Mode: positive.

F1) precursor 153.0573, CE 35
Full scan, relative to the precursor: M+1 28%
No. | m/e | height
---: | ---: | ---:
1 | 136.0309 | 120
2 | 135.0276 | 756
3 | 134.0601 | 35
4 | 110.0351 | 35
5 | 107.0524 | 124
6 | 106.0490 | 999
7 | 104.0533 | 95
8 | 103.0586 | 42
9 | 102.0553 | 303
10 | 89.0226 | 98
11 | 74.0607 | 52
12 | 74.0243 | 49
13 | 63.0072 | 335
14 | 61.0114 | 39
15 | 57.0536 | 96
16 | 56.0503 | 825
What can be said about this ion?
Fragments with one fitting formula: 74.0607 C3H8NO+. Retention time: 5.9 min.

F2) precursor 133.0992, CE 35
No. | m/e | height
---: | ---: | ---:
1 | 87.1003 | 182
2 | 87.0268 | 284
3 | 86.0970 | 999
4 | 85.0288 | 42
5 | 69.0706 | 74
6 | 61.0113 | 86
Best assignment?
Fragments with one fitting formula: 86.0970 C5H12N+, 69.0706 C5H9+. The spectrum may be mixed. Retention time: 5.9 min.

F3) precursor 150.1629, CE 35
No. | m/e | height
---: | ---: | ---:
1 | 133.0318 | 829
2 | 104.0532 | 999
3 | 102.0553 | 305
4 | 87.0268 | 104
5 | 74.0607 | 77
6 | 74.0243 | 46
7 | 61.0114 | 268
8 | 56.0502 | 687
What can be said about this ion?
Unknown. The spectrum may be mixed. Retention time: 5.9 min.

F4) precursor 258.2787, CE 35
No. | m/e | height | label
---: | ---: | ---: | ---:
1 | 258.2791 | 294 | precursor
2 | 215.1390 | 120 | 
3 | 201.1231 | 51 | 
4 | 184.0734 | 156 | 
5 | 172.0969 | 43 | 
6 | 170.0812 | 72 | 
7 | 125.0000 | 153 | 
8 | 105.1107 | 46 | 
9 | 104.1074 | 999 | C5H14NO+
10 | 89.1078 | 95 | 
11 | 86.0970 | 97 | C5H12N+
12 | 84.0813 | 49 | C5H10N+
13 | 70.0658 | 229 | C4H8N+
14 | 60.0816 | 32 | 
Annotation?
Best ion formula, uncertain: C16H36NO+. The spectrum may be mixed. Retention time: 5.8 min.

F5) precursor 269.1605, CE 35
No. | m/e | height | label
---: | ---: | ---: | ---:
1 | 156.0767 | 35 | 
2 | 155.0815 | 174 | C7H11N2O2+
3 | 138.0492 | 37 | 
4 | 137.0458 | 999 | C5H5N4O+
5 | 127.0867 | 283 | C6H11N2O+
6 | 115.0869 | 39 | 
7 | 110.0715 | 41 | C5H8N3+
8 | 70.0658 | 149 | C4H8N+
Annotation?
Tentatively NCC(=O)N1CCCC1C(=O)N1CCCC1C(N)=O or a related isomer (C12H20N4O3, [M+H]+). The spectrum may be mixed. Retention time: 5.8 min.
Chance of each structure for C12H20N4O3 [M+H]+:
  67% NCC(=O)N1CCCC1C(=O)N1CCCC1C(N)=O
  33% something else

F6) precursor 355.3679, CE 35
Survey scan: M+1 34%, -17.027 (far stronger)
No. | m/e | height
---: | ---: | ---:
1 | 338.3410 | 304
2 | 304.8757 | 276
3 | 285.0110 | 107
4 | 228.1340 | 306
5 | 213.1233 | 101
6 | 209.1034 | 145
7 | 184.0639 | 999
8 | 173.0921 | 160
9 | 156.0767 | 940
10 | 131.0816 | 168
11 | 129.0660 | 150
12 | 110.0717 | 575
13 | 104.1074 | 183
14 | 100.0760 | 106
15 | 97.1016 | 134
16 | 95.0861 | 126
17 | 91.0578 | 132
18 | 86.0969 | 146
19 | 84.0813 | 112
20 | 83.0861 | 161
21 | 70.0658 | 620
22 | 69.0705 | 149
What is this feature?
Best ion formula, uncertain: C22H47N2O+. This scan alone may not settle the call. Retention time: 5.8 min.

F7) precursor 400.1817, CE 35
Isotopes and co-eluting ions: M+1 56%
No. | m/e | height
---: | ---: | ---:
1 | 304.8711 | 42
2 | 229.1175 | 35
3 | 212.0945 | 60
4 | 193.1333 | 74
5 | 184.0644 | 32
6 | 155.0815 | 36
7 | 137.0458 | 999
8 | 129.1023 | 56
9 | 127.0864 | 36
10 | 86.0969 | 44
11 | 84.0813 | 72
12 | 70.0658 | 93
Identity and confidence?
Fragments with one fitting formula: 137.0458 C5H5N4O+, 129.1023 C6H13N2O+, 84.0813 C5H10N+, 70.0658 C4H8N+. Retention time: 5.9 min.

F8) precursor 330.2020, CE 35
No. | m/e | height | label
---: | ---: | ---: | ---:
1 | 184.0642 | 46 | 
2 | 118.0865 | 999 | C5H12NO2+
3 | 70.0658 | 69 | C4H8N+
Annotation?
C15H28N3O5+; most likely C15H27N3O5 as [M+H]+. No structure assigned. Retention time: 5.9 min.

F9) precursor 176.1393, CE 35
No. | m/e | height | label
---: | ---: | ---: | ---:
1 | 159.0762 | 57 | 
2 | 158.0813 | 200 | 
3 | 130.0863 | 540 | C6H12NO2+ loss of CH6N2
4 | 130.0500 | 33 | 
5 | 120.0657 | 67 | 
6 | 118.0864 | 999 | C5H12NO2+ loss of C2H6N2
7 | 112.0759 | 574 | C6H10NO+ loss of CH8N2O
8 | 106.0502 | 58 | 
9 | 102.0553 | 35 | 
10 | 87.0446 | 49 | C4H7O2+ loss of C3H11N3
11 | 84.0449 | 80 | C4H6NO+ loss of C3H12N2O
12 | 74.0606 | 59 | C3H8NO+
13 | 60.0451 | 33 | 
What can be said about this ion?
Best ion formula, uncertain: C7H18N3O2+. The spectrum may be mixed. Retention time: 5.8 min.

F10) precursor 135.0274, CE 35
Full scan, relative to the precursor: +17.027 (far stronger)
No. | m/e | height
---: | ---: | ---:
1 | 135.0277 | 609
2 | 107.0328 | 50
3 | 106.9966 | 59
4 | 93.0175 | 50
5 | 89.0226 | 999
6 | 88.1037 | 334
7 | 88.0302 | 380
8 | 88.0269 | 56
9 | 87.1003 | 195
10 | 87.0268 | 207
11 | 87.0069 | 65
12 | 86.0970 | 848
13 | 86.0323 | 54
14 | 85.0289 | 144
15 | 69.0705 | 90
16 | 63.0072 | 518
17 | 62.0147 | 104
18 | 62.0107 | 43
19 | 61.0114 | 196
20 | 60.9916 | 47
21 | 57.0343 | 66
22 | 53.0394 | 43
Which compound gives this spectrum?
Mass differences fit CH2O2 to 89.0226. Fragments with one fitting formula: 85.0289 C4H5O2+. Retention time: 5.9 min.

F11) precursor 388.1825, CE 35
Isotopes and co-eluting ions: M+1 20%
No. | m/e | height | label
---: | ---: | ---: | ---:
1 | 388.1823 | 106 | precursor
2 | 370.1719 | 83 | C15H24N5O6+ loss of H2O
3 | 331.1611 | 103 | C13H23N4O6+ loss of C2H3NO
4 | 283.1399 | 78 | C12H19N4O4+
5 | 260.1240 | 197 | C10H18N3O5+
6 | 244.1290 | 100 | C10H18N3O4+
7 | 242.1136 | 206 | C10H16N3O4+
8 | 234.1083 | 66 | C8H16N3O5+
9 | 226.1185 | 185 | C10H16N3O3+
10 | 216.0976 | 67 | C8H14N3O4+
11 | 208.1080 | 68 | C10H14N3O2+
12 | 197.0921 | 69 | C9H13N2O3+
13 | 189.0874 | 135 | C7H13N2O4+
14 | 175.1191 | 93 | C6H15N4O2+
15 | 171.0765 | 111 | C7H11N2O3+
16 | 155.0815 | 842 | C7H11N2O2+
17 | 147.0764 | 148 | C5H11N2O3+
18 | 145.0607 | 133 | C5H9N2O3+
19 | 127.0867 | 999 | C6H11N2O+
20 | 86.0970 | 123 | C5H12N+
21 | 86.0607 | 152 | C4H8NO+
22 | 70.0658 | 758 | C4H8N+
Annotation?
C15H26N5O7+; most likely C15H25N5O7 as [M+H]+. No structure assigned. Likely class: Polypeptides. Retention time: 5.7 min.

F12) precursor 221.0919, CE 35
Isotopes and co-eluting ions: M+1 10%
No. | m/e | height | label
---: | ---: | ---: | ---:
1 | 221.0920 | 225 | precursor
2 | 204.0655 | 34 | 
3 | 176.0899 | 46 | 
4 | 175.0866 | 999 | C10H11N2O+ loss of CH2O2
5 | 158.0600 | 391 | C10H8NO+ loss of CH5NO2
6 | 157.0760 | 96 | C10H9N2+ loss of CH2O2 + H2O
7 | 132.0444 | 89 | C8H6NO+ loss of C3H7NO2
8 | 130.0652 | 156 | C9H8N+ loss of C2H5NO3
What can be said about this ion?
[M+H]+ of C11H12N2O3; best candidate, uncertain: Oxindolylalanine, NC(CC1C(=O)Nc2ccccc21)C(=O)O. Likely class: Indoles and derivatives. Retention time: 5.7 min.
Chance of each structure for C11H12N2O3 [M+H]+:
  64% Oxindolylalanine, NC(CC1C(=O)Nc2ccccc21)C(=O)O
  4% O=C(O)C1CC2c3ccccc3NOC2N1
  4% 2-(3-amino-2-oxo-3,4-dihydro-1H-quinolin-4-yl)acetic acid, NC1C(=O)Nc2ccccc2C1CC(=O)O
  3% O=C(O)C1CC2(O)c3ccccc3NC2N1
  25% something else

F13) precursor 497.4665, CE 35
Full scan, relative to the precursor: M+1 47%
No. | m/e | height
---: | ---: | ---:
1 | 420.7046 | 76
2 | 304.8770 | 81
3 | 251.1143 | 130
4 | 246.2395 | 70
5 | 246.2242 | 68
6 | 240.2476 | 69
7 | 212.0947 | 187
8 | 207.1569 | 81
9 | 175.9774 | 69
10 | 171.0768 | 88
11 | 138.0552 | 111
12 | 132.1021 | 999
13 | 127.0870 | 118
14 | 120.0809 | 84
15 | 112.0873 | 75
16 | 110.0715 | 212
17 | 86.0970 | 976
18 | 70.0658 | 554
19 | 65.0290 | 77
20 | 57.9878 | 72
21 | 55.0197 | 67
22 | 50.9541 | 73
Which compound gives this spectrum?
Candidate ion formulas, none certain: C30H61N2O3+ (score 0.75, explains 56%). The first would be C30H60N2O3 as [M+H]+. Assuming C30H61N2O3+: main product ions: 138.0552 C7H8NO2+, 132.1021 C6H14NO2+, 127.0870 C6H11N2O+, 120.0809 C8H10N+, 86.0970 C5H12N+, 70.0658 C4H8N+. Retention time: 5.8 min.

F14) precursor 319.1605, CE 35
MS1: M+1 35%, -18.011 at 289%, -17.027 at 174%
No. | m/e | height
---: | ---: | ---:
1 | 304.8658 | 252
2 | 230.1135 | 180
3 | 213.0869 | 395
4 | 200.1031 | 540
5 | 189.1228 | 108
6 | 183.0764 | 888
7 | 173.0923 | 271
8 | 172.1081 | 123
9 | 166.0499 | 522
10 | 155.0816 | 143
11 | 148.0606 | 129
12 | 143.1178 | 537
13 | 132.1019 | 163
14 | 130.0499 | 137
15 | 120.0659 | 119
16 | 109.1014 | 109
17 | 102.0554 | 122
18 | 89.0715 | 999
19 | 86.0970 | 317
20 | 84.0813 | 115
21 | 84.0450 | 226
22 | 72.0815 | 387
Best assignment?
Fragments with one fitting formula: 173.0923 C7H13N2O3+, 172.1081 C7H14N3O2+, 155.0816 C7H11N2O2+, 132.1019 C6H14NO2+, 130.0499 C5H8NO3+, 120.0659 C4H10NO3+, 109.1014 C8H13+, 102.0554 C4H8NO2+, 89.0715 C3H9N2O+, 86.0970 C5H12N+, 84.0813 C5H10N+, 84.0450 C4H6NO+, 72.0815 C4H10N+. Retention time: 5.8 min.

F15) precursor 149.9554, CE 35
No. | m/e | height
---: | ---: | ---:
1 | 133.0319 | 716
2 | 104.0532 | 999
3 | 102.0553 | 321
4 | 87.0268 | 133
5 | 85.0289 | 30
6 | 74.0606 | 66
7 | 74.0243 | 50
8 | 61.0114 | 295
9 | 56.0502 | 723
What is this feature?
No confident match or formula. The spectrum may be mixed. Retention time: 5.9 min.

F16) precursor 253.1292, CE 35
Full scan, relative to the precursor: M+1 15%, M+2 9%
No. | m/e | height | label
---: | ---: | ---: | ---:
1 | 253.1295 | 137 | precursor
2 | 235.1189 | 419 | C11H15N4O2+ loss of H2O
3 | 207.1236 | 44 | C10H15N4O+ loss of CH2O2
4 | 166.0611 | 67 | C7H8N3O2+ loss of C4H9NO
5 | 162.1026 | 37 | 
6 | 157.0803 | 34 | 
7 | 156.0768 | 999 | C6H10N3O2+ loss of C5H7NO
8 | 110.0716 | 499 | C5H8N3+
9 | 70.0658 | 406 | C4H8N+
Best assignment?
Likely Pro-His, O=C(O)C(Cc1cnc[nH]1)NC(=O)C1CCCN1 or a close isomer (C11H16N4O3, [M+H]+). Likely class: Carboxylic acids and derivatives. Retention time: 5.7 min.
Chance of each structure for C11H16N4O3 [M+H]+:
  76% Pro-His, O=C(O)C(Cc1cnc[nH]1)NC(=O)C1CCCN1
  24% something else

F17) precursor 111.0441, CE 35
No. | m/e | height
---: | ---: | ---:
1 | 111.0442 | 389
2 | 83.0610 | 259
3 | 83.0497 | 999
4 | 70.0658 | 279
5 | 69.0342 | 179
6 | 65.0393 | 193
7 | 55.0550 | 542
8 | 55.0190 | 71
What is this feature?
Mass differences fit CO to 83.0497, C2H2O to 69.0342, CH2O2 to 65.0393. Fragments with one fitting formula: 83.0497 C5H7O+, 69.0342 C4H5O+, 65.0393 C5H5+, 55.0550 C4H7+. Retention time: 5.8 min.

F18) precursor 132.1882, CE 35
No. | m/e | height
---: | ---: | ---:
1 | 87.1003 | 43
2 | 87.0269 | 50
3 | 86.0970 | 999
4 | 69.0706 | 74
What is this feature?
No annotation. The spectrum may be mixed. Retention time: 5.9 min.

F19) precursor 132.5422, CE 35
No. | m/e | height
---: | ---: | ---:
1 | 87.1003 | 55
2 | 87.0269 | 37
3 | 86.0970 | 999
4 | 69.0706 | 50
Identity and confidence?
No annotation. The spectrum may be mixed. Retention time: 5.8 min.

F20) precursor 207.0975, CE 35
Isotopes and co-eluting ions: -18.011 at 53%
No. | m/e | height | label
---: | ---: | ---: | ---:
1 | 207.0971 | 128 | precursor
2 | 204.7716 | 32 | 
3 | 189.0870 | 365 | C7H13N2O4+ loss of H2O
4 | 188.0917 | 33 | 
5 | 162.0915 | 79 | 
6 | 143.0817 | 41 | C6H11N2O2+ loss of CH2O2 + H2O
7 | 130.0500 | 183 | C5H8NO3+ loss of C2H7NO2
8 | 120.0657 | 746 | C4H10NO3+ loss of C3H5NO2
9 | 116.0710 | 71 | C5H10NO2+ loss of C2H5NO3
10 | 106.0867 | 196 | C4H12NO2+
11 | 106.0503 | 156 | C3H8NO3+
12 | 102.0554 | 156 | C4H8NO2+
13 | 84.0449 | 53 | C4H6NO+
14 | 74.0607 | 999 | C3H8NO+
15 | 60.0451 | 491 | C2H6NO+
16 | 56.0502 | 93 | C3H6N+
Best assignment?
Tentatively Serinylthreonine, CC(O)C(NC(=O)C(N)CO)C(=O)O or a related isomer (C7H14N2O5, [M+H]+). Likely class: Carboxylic acids and derivatives. Retention time: 5.7 min.
Chance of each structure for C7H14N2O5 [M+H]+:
  70% Serinylthreonine, CC(O)C(NC(=O)C(N)CO)C(=O)O
  30% something else

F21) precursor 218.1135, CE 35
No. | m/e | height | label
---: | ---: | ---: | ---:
1 | 218.1136 | 57 | precursor
2 | 201.0869 | 245 | C8H13N2O4+ loss of NH3
3 | 200.1030 | 185 | C8H14N3O3+ loss of H2O
4 | 200.0923 | 42 | 
5 | 184.0605 | 154 | 
6 | 183.0765 | 54 | C8H11N2O3+ loss of H2O + NH3
7 | 172.0965 | 54 | 
8 | 155.0895 | 41 | 
9 | 155.0815 | 71 | C7H11N2O2+ loss of CH5NO2
10 | 154.0863 | 233 | 
11 | 147.0764 | 606 | C5H11N2O3+ loss of C3H5NO
12 | 146.0602 | 56 | 
13 | 145.0841 | 240 | 
14 | 144.0808 | 999 | 
15 | 130.0500 | 564 | C5H8NO3+ loss of C3H8N2O
16 | 101.0716 | 86 | C4H9N2O+
17 | 90.0555 | 153 | C3H8NO2+
18 | 89.0715 | 90 | C3H9N2O+
19 | 84.0814 | 160 | C5H10N+
20 | 84.0450 | 205 | C4H6NO+
21 | 83.0611 | 50 | C4H7N2+
22 | 70.0658 | 315 | C4H8N+
What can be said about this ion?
C8H16N3O4+; most likely C8H15N3O4 as [M+H]+. No structure assigned. Retention time: 5.7 min.

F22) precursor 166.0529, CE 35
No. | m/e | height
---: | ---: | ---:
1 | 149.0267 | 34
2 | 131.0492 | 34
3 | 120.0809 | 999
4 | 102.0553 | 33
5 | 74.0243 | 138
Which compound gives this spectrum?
Best ion formula, uncertain: C5H12NO3S+. Some main peaks are unassigned, so the spectrum may be mixed. The spectrum may be mixed. Retention time: 5.9 min.

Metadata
Sample origin: Bacteroides fragilis
MS platform: Thermo Q-Exactive HF
Study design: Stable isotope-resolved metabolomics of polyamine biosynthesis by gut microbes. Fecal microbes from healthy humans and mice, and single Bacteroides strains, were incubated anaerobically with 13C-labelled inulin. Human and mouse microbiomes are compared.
Run details: time: 24 h; strain: ATCC 25285; treatment: 13C-labelled inulin tracer; material: microbial cells; method: HILIC-HRMS
Title: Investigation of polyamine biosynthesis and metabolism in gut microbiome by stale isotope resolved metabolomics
